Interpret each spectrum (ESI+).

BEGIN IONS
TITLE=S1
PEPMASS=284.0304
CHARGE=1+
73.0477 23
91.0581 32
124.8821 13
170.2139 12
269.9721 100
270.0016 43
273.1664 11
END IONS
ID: Likely inorganic or metal-containing ion. A better scan would help confirm this. Estimated probability 0.78. RT 1048 s.

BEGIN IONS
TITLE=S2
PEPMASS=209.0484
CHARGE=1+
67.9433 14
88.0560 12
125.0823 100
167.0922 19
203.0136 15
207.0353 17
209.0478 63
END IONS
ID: Likely siloxane background ion. A better scan would help confirm this. Estimated probability 0.93. RT 1049 s.

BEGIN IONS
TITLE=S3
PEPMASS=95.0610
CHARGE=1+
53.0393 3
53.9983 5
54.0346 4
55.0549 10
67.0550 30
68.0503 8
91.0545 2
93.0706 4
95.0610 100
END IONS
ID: C5H7N2+; most likely C5H6N2 as [M+H]+. No structure assigned. RT 1049 s.

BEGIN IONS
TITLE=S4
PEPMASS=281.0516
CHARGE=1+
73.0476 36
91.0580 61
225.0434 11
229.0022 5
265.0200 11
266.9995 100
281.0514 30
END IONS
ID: Likely siloxane background ion. Estimated probability 0.95. RT 1050 s.

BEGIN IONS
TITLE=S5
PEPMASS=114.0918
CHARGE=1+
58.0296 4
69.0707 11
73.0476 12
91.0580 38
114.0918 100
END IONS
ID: Ion formula C6H12NO+; adduct and structure open. RT 1051 s.

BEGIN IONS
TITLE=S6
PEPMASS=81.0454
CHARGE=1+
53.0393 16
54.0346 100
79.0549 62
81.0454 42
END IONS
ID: Precursor loses HCN to 54.0346. No confident formula. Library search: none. RT 1052 s.

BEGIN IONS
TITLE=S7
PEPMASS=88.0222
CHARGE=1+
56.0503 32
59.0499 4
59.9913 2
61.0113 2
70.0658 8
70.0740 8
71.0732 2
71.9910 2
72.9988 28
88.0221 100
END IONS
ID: C3H6NS+; most likely C3H5NS as [M+H]+. No structure assigned. Estimated probability 0.78. RT 1053 s.
Candidates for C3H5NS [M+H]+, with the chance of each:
Ethyl isothiocyanate, CCN=C=S: 0.16
none of these: 0.84
Peak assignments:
88.0221 C3H6NS+ (precursor)
71.9910 C2H2NS+ loss of CH4
61.0113 C2H5S+ loss of HCN
59.9913 CH2NS+ loss of C2H4
56.0503 C3H6N+ loss of S

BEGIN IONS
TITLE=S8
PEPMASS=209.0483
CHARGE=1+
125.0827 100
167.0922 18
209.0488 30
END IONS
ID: Likely siloxane background ion. A better scan would help confirm this. Estimated probability 0.93. RT 1054 s.

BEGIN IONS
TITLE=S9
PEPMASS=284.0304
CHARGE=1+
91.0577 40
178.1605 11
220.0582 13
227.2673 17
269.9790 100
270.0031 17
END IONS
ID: Likely inorganic or metal-containing ion. A better scan would help confirm this. Estimated probability 0.78. RT 1054 s.

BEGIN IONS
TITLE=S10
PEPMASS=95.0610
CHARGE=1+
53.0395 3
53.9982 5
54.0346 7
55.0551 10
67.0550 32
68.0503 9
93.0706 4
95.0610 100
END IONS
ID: C5H7N2+; most likely C5H6N2 as [M+H]+. No structure assigned. RT 1054 s.

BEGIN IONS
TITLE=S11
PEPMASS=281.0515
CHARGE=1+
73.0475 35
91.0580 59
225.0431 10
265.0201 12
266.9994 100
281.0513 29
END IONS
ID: Likely siloxane background ion. Estimated probability 0.95. RT 1055 s.

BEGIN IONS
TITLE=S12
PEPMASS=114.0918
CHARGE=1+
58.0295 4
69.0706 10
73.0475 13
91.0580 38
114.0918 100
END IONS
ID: Ion formula C6H12NO+; adduct and structure open. RT 1056 s.

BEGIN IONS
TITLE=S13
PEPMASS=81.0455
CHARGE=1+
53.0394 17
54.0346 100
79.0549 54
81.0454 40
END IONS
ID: C4H5N2+; most likely C4H4N2 as [M+H]+. No structure assigned. Estimated probability 0.75. RT 1057 s.
Candidates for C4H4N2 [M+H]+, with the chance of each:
Pyrazine, c1cnccn1: 0.22
Pyrimidine, c1cncnc1: 0.16
Pyridazine, c1ccnnc1: 0.05
none of these: 0.57
Peak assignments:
81.0454 C4H5N2+ (precursor)
54.0346 C3H4N+ loss of HCN

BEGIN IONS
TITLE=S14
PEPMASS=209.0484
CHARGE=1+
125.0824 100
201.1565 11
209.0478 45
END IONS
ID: Likely siloxane background ion. A better scan would help confirm this. Estimated probability 0.93. RT 1059 s.

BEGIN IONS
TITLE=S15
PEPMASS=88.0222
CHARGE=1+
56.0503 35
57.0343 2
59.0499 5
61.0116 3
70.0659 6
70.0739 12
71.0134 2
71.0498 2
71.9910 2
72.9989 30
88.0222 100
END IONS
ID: C3H6NS+; most likely C3H5NS as [M+H]+. No structure assigned. Estimated probability 0.78. RT 1060 s.
Candidates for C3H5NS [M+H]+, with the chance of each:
Ethyl isothiocyanate, CCN=C=S: 0.16
none of these: 0.84
Peak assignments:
88.0222 C3H6NS+ (precursor)
71.9910 C2H2NS+ loss of CH4
61.0116 C2H5S+ loss of HCN
56.0503 C3H6N+ loss of S

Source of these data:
Species: Escherichia coli
MS platform: Q Exactive HF
Run details: extract: 80% methanol; genotype: cutA knockout; treatment: CutA protein flow injection
Title: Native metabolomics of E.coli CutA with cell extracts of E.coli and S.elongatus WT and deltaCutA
Tags: CutA, native metabolomics
